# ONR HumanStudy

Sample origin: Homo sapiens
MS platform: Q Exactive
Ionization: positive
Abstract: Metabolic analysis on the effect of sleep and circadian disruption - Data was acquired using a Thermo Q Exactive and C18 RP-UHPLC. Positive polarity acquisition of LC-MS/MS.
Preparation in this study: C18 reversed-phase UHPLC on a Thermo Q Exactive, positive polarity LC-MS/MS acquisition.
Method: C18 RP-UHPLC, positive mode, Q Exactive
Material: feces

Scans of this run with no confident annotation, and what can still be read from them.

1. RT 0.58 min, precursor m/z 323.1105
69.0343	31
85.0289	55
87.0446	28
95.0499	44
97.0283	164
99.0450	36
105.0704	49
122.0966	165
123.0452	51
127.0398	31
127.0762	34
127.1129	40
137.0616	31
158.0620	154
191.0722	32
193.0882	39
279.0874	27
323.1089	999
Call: Low-mass fragments fit 127.1129 C8H15O+, 127.0762 C7H11O2+, 123.0452 C7H7O2+, 122.0966 C8H12N+, 105.0704 C8H9+, 99.0450 C5H7O2+, 95.0499 C6H7O+, 87.0446 C4H7O2+, 85.0289 C4H5O2+, 69.0343 C4H5O+. No confident formula. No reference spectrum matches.

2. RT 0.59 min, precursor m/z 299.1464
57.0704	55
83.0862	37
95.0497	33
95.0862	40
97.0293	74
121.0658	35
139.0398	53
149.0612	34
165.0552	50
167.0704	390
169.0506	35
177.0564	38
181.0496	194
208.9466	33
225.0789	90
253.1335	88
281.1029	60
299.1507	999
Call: Low-mass fragments fit 121.0658 C8H9O+, 97.0293 C5H5O2+, 95.0862 C7H11+, 83.0862 C6H11+, 57.0704 C4H9+. Candidate ion formulas, none certain: C15H23O6+ (score 0.14, explains 68%). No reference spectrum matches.

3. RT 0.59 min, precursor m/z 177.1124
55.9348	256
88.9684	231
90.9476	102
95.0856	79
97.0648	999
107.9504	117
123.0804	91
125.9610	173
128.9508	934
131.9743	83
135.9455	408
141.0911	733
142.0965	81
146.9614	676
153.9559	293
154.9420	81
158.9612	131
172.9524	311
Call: Ion C8H17O4+, likely [M+H]+ of C8H16O4; structure open. Much of the strong signal is not assigned to this ion.

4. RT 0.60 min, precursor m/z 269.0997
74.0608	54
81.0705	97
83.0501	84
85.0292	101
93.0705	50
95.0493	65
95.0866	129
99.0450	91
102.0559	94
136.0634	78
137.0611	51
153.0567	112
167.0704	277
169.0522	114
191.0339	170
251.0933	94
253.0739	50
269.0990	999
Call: Low-mass fragments fit 102.0559 C4H8NO2+, 99.0450 C5H7O2+, 95.0866 C7H11+, 93.0705 C7H9+, 85.0292 C4H5O2+, 83.0501 C5H7O+, 81.0705 C6H9+, 74.0608 C3H8NO+. No confident formula. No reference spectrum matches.

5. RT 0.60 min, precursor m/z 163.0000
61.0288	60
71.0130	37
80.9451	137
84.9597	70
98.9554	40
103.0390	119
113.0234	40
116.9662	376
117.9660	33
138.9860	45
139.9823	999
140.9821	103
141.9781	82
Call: Likely inorganic or metal-containing ion. (p = 0.80)

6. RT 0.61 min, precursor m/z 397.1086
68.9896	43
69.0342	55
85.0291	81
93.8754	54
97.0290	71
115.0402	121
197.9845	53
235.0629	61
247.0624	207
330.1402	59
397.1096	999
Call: Tentative composition C16H22NaO10+. A better scan would help confirm this.

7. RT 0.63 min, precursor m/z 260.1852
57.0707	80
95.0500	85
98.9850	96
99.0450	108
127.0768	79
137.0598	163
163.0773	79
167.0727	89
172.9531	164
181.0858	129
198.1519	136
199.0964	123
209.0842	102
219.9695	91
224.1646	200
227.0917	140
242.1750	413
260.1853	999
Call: Tentative composition C13H26NO4+.

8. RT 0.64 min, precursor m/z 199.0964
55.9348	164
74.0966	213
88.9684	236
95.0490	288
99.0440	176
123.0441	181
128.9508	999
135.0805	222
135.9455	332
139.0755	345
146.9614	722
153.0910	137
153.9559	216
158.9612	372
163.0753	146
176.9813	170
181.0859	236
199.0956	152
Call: Ion C10H15O4+, likely [M+H]+ of C10H14O4; structure open. Much of the strong signal is not assigned to this ion.

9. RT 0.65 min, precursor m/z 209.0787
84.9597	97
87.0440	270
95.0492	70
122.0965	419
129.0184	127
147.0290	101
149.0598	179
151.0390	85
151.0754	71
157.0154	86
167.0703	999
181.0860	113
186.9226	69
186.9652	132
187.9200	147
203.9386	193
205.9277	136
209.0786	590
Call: Low-mass fragments fit 87.0440 C4H7O2+. No confident formula. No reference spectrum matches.

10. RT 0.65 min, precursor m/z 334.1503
74.0610	41
85.0286	274	C4H5O2+
95.0495	37
99.0450	56	C5H7O2+
109.0657	41	C7H9O+
111.0445	36
127.0408	55
137.0600	999	C8H9O2+
138.0650	133
139.0410	40
145.0511	37
155.0350	48	C7H7O4+
155.0717	53
167.0721	191
168.0756	61
225.0780	62
265.8962	44
293.8922	48
Call: Likely 2-Hydroxy-4-(2-hydroxyethyl)phenyl-beta-D-glucopyranoside, OCCc1ccc(OC2OC(CO)C(O)C(O)C2O)c(O)c1 or a close isomer (C14H20O8, [M+NH4]+). Class: Organooxygen compounds. (p = 0.72).
Chance of each structure for C14H20O8 [M+NH4]+: 2-Hydroxy-4-(2-hydroxyethyl)phenyl-beta-D-glucopyranoside, OCCc1ccc(OC2OC(CO)C(O)C(O)C2O)c(O)c1, p=0.10; Hydroxytyrosol 1-O-glucoside, OCC1OC(OCCc2ccc(O)c(O)c2)C(O)C(O)C1O, p=0.08; Cimidahurinine, OCCc1ccc(O)c(OC2OC(CO)C(O)C(O)C2O)c1, p=0.05; other, p=0.77

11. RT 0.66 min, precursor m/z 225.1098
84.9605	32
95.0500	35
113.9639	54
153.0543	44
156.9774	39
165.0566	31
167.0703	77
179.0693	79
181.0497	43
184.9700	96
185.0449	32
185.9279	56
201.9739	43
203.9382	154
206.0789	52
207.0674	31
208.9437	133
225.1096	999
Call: Ion C10H18NaO4+, likely [M+Na]+ of C10H18O4; structure open.

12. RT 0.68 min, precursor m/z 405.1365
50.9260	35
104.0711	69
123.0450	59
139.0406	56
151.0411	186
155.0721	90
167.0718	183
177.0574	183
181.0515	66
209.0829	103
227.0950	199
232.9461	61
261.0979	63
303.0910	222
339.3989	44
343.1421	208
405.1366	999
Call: Ion formula C15H26NaO11+; adduct and structure open. Another ion of the same compound would help confirm this.

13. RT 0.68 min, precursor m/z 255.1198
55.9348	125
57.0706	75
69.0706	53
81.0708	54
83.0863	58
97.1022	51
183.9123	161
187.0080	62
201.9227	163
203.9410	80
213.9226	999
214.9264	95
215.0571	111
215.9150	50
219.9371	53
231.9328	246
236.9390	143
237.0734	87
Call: Low-mass fragments fit 97.1022 C7H13+, 83.0863 C6H11+, 81.0708 C6H9+, 69.0706 C5H9+, 57.0706 C4H9+. No confident formula. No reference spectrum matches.

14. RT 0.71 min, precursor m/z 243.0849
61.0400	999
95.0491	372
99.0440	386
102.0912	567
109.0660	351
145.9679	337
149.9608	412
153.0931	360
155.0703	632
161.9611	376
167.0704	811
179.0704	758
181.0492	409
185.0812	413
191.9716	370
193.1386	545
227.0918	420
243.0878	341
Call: Tentative composition C11H15O6+. A better scan would help confirm this.

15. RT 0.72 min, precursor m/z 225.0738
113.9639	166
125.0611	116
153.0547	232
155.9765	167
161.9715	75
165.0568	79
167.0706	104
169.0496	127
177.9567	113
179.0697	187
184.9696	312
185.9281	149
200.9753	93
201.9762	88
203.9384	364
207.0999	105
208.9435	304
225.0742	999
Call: Tentative composition C9H14NaO5+. Another ion of the same compound would help confirm this.

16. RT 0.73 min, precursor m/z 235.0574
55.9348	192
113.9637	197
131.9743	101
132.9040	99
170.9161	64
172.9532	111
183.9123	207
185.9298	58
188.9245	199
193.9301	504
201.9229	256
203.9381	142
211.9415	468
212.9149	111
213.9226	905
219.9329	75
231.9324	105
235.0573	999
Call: Likely inorganic or metal-containing ion. A better scan would help confirm this. (p = 0.78)

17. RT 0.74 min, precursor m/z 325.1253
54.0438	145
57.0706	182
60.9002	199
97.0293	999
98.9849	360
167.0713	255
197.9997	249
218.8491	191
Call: Low-mass fragments fit 97.0293 C5H5O2+, 57.0706 C4H9+. Candidate ion formulas, none certain: C14H22NaO7+ (score 0.11, explains 59%). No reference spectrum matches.

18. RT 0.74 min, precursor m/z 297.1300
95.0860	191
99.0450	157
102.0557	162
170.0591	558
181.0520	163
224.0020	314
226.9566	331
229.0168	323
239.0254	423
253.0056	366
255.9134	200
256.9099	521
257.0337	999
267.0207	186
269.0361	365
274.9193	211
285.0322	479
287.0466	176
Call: Low-mass fragments fit 102.0557 C4H8NO2+, 99.0450 C5H7O2+, 95.0860 C7H11+. No confident formula. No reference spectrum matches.

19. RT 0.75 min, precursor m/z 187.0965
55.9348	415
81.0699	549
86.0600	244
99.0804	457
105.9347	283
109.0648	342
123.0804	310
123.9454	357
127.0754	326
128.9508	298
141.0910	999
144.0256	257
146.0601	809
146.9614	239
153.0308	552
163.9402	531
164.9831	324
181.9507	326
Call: Ion formula C9H15O4+; adduct and structure open. Possibly formed in the source. Much of the strong signal is not assigned to this ion.

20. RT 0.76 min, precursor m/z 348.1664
85.0293	132	C4H5O2+
97.0293	67	C5H5O2+
127.0406	61
136.0636	78
145.0516	68
151.0753	999	C9H11O2+
152.0786	121
169.0880	57
Call: Tentatively COc1cc(CCO)ccc1OC1OC(CO)C(O)C(O)C1O or a related isomer (C15H22O8, [M+NH4]+). A better scan would help confirm this. (p = 0.64).
Chance of each structure for C15H22O8 [M+NH4]+: COc1cc(CCO)ccc1OC1OC(CO)C(O)C(O)C1O, p=0.09; COc1cc(CCOC2OC(CO)C(O)C(O)C2O)ccc1O, p=0.06; other, p=0.85

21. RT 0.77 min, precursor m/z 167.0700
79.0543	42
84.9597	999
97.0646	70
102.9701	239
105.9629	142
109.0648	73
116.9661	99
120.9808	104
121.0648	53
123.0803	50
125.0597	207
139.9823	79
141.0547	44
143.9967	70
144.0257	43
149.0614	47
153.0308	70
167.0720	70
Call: Ion formula C9H11O3+; adduct and structure open. Much of the strong signal is not assigned to this ion.

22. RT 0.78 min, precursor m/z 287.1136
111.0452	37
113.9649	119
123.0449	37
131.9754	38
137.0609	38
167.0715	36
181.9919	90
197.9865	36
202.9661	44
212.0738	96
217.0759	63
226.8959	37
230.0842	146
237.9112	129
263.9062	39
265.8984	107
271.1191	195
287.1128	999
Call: Low-mass fragments fit 137.0609 C8H9O2+, 123.0449 C7H7O2+, 111.0452 C6H7O2+. No confident formula. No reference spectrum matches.

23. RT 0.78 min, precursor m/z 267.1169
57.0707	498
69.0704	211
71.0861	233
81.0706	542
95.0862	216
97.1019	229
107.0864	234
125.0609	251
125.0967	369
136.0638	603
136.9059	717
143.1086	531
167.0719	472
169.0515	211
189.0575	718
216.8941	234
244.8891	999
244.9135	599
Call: Low-mass fragments fit 125.0609 C7H9O2+, 107.0864 C8H11+, 97.1019 C7H13+, 95.0862 C7H11+, 81.0706 C6H9+, 71.0861 C5H11+, 69.0704 C5H9+, 57.0707 C4H9+. No confident formula. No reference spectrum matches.

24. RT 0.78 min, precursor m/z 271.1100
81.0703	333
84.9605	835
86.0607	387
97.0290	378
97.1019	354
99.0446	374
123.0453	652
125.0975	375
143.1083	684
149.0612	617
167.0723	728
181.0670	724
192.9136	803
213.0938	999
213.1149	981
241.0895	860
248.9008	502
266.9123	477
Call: Low-mass fragments fit 123.0453 C7H7O2+, 97.1019 C7H13+, 86.0607 C4H8NO+, 81.0703 C6H9+. No confident formula. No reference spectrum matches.

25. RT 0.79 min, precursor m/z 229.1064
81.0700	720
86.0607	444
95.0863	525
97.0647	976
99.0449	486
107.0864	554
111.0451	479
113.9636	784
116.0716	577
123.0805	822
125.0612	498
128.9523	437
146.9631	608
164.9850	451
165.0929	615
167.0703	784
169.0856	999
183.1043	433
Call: Precursor loses C2H4O2 to 169.0856, C5H8O4 to 97.0647. Low-mass fragments fit 111.0451 C6H7O2+, 107.0864 C8H11+, 99.0449 C5H7O2+, 95.0863 C7H11+, 86.0607 C4H8NO+, 81.0700 C6H9+. No confident formula. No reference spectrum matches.
